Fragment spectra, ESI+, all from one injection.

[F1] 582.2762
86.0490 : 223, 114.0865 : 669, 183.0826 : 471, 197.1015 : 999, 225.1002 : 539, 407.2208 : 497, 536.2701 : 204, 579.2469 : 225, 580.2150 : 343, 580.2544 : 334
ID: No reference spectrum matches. Formula: undetermined. Mass differences fit CH2O2 to 536.2701. RT = 3.3 min

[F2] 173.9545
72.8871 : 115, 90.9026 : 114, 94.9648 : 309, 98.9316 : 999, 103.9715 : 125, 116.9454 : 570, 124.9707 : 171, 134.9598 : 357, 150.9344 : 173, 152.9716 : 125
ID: Reads as inorganic or metal-containing ion. (p = 0.80). RT = 9.8 min

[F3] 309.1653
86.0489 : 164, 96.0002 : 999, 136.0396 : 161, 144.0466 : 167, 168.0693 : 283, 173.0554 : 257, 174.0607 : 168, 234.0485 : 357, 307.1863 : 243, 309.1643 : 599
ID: Probably not a sample metabolite as such: calcium adduct ion, CaC10H29N4O2S+. (p = 0.59). RT = 3.1 min

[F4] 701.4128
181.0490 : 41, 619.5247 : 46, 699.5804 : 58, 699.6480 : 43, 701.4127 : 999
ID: Ion formula probably C42H63KO4P+. This ion alone may not settle the call. RT = 8.3 min

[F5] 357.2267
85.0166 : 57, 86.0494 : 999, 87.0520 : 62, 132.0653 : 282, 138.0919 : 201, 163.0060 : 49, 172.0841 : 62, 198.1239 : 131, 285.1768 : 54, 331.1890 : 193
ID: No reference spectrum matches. Formula: undetermined. By mass alone: 138.0919 C8H12NO+, 132.0653 C5H10NO3+. RT = 4.4 min

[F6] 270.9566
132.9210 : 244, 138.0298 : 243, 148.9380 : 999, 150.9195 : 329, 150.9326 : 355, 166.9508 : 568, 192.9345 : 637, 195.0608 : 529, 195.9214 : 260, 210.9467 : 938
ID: Reads as inorganic or metal-containing ion. (p = 0.80). RT = 9.8 min

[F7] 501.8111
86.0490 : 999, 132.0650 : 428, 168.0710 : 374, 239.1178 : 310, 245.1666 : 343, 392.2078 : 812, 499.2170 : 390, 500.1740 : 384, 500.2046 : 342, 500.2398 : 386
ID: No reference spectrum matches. Formula: undetermined. By mass alone: 132.0650 C5H10NO3+. RT = 3.9 min

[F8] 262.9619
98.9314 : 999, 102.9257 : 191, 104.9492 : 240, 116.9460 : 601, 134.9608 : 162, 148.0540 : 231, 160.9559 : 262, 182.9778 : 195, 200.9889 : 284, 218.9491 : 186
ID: Reads as inorganic or metal-containing ion. A better scan would help confirm this. (p = 0.77). RT = 9.6 min

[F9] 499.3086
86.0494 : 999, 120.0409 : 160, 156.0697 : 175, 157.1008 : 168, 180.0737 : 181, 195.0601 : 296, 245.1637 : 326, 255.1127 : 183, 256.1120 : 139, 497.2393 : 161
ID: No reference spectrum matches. Formula: undetermined. By mass alone: 157.1008 C12H13+. RT = 4.1 min

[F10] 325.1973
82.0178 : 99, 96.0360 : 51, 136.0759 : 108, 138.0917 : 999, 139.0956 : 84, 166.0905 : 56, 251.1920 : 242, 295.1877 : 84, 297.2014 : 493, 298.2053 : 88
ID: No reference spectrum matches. Formula candidates: C13H29N2O7+ 0.08. Mass differences fit CO to 297.2014. RT = 4.2 min

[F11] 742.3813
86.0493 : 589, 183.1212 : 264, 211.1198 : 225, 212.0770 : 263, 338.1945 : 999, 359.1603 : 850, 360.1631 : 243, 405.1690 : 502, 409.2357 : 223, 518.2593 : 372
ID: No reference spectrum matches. Formula: undetermined. RT = 3.7 min

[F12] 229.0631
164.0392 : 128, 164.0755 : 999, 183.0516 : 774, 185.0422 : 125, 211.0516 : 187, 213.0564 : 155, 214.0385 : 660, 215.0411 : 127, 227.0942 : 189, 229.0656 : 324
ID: Ion formula probably C12H9N2O3+. A better scan would help confirm this. Some main peaks are unassigned, so the spectrum may be mixed. RT = 3.4 min

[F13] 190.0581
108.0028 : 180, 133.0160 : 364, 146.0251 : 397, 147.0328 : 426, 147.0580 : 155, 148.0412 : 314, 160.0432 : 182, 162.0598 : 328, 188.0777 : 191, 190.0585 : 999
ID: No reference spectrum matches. Formula: undetermined. RT = 2.9 min

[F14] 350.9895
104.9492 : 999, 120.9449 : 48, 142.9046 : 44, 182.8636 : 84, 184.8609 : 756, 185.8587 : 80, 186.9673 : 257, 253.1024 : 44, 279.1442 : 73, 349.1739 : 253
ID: Reads as inorganic or metal-containing ion. (p = 0.80). RT = 9.2 min

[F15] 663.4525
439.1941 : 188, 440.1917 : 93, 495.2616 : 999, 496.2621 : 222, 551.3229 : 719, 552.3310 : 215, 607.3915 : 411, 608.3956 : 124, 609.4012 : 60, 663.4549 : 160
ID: Ion formula probably C42H64O4P+. This ion alone may not settle the call. RT = 8.4 min

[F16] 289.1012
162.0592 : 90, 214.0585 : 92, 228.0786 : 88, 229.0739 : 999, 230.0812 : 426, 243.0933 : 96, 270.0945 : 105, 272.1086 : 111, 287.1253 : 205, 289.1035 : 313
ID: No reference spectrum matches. Formula candidates: C15H14FN2O3+ 0.48. RT = 2.9 min

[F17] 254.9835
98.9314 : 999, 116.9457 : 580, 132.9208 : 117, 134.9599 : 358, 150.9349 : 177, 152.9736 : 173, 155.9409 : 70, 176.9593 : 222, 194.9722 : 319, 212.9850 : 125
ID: Reads as inorganic or metal-containing ion. (p = 0.80). RT = 9.8 min

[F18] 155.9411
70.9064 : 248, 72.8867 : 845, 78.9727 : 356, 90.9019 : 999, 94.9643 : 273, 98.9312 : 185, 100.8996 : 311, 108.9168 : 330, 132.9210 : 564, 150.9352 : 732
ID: Reads as inorganic or metal-containing ion. (p = 0.80). RT = 9.8 min

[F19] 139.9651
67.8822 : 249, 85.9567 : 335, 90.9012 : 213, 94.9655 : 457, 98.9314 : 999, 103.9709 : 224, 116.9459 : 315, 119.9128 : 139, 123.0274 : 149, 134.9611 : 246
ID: Reads as inorganic or metal-containing ion. (p = 0.80). RT = 9.7 min

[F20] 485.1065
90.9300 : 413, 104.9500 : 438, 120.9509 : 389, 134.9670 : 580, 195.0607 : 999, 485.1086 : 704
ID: Reads as inorganic or metal-containing ion. A better scan would help confirm this. (p = 0.78). RT = 5.8 min

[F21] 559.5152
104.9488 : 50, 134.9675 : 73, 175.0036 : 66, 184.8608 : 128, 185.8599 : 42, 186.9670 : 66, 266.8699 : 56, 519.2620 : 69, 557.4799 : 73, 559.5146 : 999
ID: Reads as inorganic or metal-containing ion. (p = 0.80). RT = 7.2 min

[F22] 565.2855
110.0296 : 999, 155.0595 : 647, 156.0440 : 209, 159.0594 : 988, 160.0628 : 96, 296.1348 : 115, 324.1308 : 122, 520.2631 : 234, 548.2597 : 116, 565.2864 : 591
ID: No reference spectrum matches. Formula: undetermined. Mass differences fit NH3 to 548.2597, CH3NO to 520.2631. RT = 3.0 min

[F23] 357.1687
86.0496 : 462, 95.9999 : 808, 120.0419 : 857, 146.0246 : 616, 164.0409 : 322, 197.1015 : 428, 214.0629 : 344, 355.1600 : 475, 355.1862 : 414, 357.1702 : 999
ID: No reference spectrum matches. Formula: undetermined. RT = 3.4 min

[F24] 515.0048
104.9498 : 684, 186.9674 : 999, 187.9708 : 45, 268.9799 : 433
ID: Reads as inorganic or metal-containing ion. (p = 0.80). RT = 9.4 min

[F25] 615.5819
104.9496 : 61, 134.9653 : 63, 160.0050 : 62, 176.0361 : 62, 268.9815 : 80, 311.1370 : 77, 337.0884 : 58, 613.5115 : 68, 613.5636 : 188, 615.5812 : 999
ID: Reads as inorganic or metal-containing ion. A better scan would help confirm this. (p = 0.78). RT = 8.0 min

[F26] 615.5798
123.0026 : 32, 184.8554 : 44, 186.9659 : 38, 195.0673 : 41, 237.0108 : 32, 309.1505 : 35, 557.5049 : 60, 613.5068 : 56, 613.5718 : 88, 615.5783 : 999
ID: Reads as inorganic or metal-containing ion. A better scan would help confirm this. (p = 0.73). RT = 7.4 min

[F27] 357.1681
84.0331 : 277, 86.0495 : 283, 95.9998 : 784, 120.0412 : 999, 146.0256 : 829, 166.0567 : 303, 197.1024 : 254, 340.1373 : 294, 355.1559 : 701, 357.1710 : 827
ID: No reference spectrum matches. Formula: undetermined. RT = 2.9 min

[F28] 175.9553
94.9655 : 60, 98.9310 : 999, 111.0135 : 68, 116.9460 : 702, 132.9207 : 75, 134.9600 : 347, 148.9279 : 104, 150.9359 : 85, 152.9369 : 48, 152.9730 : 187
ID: Reads as inorganic or metal-containing ion. (p = 0.80). RT = 9.6 min

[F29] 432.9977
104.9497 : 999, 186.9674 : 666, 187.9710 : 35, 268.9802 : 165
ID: Reads as inorganic or metal-containing ion. (p = 0.80). RT = 9.4 min

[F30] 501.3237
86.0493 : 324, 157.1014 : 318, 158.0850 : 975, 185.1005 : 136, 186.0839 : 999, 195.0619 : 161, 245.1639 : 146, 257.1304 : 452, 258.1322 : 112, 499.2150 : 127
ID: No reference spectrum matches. Formula: undetermined. By mass alone: 157.1014 C12H13+. RT = 3.7 min

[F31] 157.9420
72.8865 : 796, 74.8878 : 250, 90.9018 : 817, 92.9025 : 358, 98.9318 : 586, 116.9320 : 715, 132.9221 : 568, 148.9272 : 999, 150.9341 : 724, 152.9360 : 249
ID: Reads as inorganic or metal-containing ion. (p = 0.80). RT = 9.6 min

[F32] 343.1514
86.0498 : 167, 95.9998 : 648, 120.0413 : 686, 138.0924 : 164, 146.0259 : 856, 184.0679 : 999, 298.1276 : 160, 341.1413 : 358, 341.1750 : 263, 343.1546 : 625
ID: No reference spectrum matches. Formula: undetermined. Mass differences fit CH3NO to 298.1276. By mass alone: 138.0924 C8H12NO+. RT = 3.2 min

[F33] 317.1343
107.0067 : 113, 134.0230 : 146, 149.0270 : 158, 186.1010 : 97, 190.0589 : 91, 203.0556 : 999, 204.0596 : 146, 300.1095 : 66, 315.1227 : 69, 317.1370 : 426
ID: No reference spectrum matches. Formula candidates: C13H21N2O7+ 0.53. Top candidate: [M+H]+ of C13H20N2O7. Assuming C13H21N2O7+: main product ions: 300.1095 C13H18NO7+, 203.0556 C8H11O6+, 134.0230 C7H4NO2+. RT = 3.8 min

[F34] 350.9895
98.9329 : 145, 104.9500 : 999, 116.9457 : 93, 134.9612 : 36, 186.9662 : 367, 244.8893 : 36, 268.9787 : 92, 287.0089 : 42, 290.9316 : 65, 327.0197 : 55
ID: Reads as inorganic or metal-containing ion. (p = 0.80). RT = 9.6 min

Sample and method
Sample origin: Pseudomonas fluorescens
Instrument: impact HD
Study design: Bacterial strains (Paenibacillus peoriae, Pseudomonas fluorescens and an unknown Paenibacillus) were grown on ground coffee and sampled over a time course of 0 to 7 days. Coffee without inoculum serves as a matrix control.
Time: day 0
Extract: 50% methanol in water
Material: ground coffee culture extract
Data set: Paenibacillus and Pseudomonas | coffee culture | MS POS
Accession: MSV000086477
